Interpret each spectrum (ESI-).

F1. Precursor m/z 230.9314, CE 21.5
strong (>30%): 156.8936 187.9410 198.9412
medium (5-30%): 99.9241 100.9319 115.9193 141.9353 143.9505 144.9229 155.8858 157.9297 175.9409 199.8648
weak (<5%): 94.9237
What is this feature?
Reads as inorganic or metal-containing ion. Observed at 1915 s.

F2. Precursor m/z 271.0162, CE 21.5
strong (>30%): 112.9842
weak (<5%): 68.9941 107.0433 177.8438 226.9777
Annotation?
Reads as inorganic or metal-containing ion. Observed at 1916 s.

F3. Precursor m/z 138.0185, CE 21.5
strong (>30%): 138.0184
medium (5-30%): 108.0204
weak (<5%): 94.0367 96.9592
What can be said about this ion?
Reads as inorganic or metal-containing ion. A better scan would help confirm this. Observed at 1916 s.

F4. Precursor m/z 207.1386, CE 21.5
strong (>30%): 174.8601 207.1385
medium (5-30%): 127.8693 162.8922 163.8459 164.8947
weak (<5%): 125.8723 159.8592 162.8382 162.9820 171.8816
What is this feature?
Reads as inorganic or metal-containing ion. The spectrum may be mixed. Observed at 1916 s.

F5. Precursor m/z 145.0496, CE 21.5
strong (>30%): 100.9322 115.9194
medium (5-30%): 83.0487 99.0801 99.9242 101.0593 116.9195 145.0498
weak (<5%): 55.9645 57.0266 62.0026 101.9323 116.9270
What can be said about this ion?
Reads as inorganic or metal-containing ion. A better scan would help confirm this. The spectrum may be mixed. Observed at 1916 s.

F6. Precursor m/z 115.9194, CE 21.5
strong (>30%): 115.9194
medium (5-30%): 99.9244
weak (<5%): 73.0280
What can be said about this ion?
Reads as inorganic or metal-containing ion. A better scan would help confirm this. Observed at 1918 s.

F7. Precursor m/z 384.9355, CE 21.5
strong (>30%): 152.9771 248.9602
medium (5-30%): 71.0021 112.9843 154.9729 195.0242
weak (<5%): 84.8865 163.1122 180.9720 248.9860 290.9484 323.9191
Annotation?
Reads as inorganic or metal-containing ion. The spectrum may be mixed. Observed at 1918 s.

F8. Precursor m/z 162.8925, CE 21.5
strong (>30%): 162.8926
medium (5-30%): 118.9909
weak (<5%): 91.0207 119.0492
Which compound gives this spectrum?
Reads as inorganic or metal-containing ion. A better scan would help confirm this. The spectrum may be mixed. Observed at 1918 s.

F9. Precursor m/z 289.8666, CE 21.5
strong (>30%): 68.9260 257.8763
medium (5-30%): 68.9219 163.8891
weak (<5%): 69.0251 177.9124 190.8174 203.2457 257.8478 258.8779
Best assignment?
Reads as inorganic or metal-containing ion. Observed at 1918 s.

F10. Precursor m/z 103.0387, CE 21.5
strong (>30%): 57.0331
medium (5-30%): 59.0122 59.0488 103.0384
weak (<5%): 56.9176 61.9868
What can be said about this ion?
Neutral losses: CO2 to 59.0488, CH2O2 to 57.0331. Observed at 1920 s.

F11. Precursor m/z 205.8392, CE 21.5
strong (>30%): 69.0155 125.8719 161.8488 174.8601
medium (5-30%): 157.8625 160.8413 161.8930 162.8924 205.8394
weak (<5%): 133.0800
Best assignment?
Reads as inorganic or metal-containing ion. Observed at 1920 s.

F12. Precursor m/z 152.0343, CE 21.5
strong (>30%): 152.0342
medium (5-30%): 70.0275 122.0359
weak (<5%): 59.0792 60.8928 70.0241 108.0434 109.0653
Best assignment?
Neutral losses: CO2 to 108.0434. Observed at 1921 s.

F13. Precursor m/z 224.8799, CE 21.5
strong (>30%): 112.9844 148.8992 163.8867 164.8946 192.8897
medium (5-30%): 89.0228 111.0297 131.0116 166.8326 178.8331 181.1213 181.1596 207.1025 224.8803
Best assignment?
Reads as inorganic or metal-containing ion. Observed at 1922 s.

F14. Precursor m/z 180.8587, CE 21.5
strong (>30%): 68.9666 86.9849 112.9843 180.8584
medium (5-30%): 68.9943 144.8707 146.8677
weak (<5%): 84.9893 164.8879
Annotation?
Reads as inorganic or metal-containing ion. The spectrum may be mixed. Observed at 1922 s.

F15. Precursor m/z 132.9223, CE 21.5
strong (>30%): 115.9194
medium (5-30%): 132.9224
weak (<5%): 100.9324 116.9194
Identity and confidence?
Reads as inorganic or metal-containing ion. A better scan would help confirm this. Observed at 1922 s.

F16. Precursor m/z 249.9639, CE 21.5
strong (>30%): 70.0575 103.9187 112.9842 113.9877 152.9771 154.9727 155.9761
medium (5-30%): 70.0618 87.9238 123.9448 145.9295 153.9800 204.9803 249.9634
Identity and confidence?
Reads as inorganic or metal-containing ion. The spectrum may be mixed. Observed at 1923 s.

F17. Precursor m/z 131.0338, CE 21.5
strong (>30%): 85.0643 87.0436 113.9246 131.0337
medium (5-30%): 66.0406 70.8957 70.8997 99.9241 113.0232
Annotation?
Neutral losses: CO2 to 87.0436. The spectrum may be mixed. Observed at 1923 s.

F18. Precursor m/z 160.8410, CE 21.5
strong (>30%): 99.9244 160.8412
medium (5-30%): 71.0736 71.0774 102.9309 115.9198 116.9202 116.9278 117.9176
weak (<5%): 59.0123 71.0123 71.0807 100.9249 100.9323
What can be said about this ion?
Reads as inorganic or metal-containing ion. The spectrum may be mixed. Observed at 1923 s.

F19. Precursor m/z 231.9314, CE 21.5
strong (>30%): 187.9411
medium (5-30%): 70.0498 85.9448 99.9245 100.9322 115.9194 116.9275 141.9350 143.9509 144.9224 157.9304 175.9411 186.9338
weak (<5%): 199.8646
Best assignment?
Reads as inorganic or metal-containing ion. Observed at 1924 s.

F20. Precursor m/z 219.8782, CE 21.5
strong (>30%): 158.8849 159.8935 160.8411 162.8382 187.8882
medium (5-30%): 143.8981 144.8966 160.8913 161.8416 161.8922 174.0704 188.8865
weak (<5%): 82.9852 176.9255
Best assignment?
Reads as inorganic or metal-containing ion. Observed at 1924 s.

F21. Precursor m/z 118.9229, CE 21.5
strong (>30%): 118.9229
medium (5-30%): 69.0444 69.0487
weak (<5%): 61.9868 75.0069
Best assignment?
Reads as inorganic or metal-containing ion. A better scan would help confirm this. The spectrum may be mixed. Observed at 1925 s.

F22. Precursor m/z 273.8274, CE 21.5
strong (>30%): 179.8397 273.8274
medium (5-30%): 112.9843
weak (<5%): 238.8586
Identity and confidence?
Reads as inorganic or metal-containing ion. A better scan would help confirm this. Observed at 1926 s.

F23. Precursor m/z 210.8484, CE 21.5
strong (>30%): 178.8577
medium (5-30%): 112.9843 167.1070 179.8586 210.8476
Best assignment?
Reads as inorganic or metal-containing ion. Observed at 1926 s.

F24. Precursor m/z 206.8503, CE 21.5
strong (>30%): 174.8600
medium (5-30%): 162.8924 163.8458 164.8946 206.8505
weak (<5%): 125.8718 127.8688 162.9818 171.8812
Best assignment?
Reads as inorganic or metal-containing ion. The spectrum may be mixed. Observed at 1926 s.

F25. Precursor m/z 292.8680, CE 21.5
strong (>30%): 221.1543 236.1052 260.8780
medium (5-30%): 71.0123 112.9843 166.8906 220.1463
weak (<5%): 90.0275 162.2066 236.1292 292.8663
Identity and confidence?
Reads as inorganic or metal-containing ion. A better scan would help confirm this. The spectrum may be mixed. Observed at 1926 s.

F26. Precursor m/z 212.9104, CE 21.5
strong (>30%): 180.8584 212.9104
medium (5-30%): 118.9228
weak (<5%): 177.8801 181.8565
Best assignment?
Reads as inorganic or metal-containing ion. The spectrum may be mixed. Observed at 1928 s.

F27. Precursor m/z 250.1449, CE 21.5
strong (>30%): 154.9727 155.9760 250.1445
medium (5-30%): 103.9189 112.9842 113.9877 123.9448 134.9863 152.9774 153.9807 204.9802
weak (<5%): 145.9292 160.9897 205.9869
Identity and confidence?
Reads as inorganic or metal-containing ion. The spectrum may be mixed. Observed at 1928 s.

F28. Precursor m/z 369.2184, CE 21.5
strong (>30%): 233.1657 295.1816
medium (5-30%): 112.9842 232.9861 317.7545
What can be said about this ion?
Candidate ion formulas, none certain: C22H29N2O3-, score 0.83. If right, neutral C22H30N2O3, [M-H]-. If C22H29N2O3-: peaks explained: 295.1816 C19H23N2O-, 233.1657 C14H21N2O-. Observed at 1929 s.

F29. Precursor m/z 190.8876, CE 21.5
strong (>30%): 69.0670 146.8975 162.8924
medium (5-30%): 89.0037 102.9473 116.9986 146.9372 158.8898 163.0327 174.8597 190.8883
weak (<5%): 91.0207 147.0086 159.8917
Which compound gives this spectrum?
Reads as inorganic or metal-containing ion. The spectrum may be mixed. Observed at 1930 s.

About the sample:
Sample origin: Solanum lycopersicum
MS platform: Thermo Q Exactive Plus Orbitrap
Preparation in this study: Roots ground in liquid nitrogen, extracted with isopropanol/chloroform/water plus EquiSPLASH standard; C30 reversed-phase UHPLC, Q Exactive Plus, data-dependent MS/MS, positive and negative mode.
Method: C30 reversed phase, negative mode
Material: roots
Extract: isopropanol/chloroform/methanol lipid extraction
Treatment: hypoxia (48 h waterlogging)
Strain: Moneymaker
Project: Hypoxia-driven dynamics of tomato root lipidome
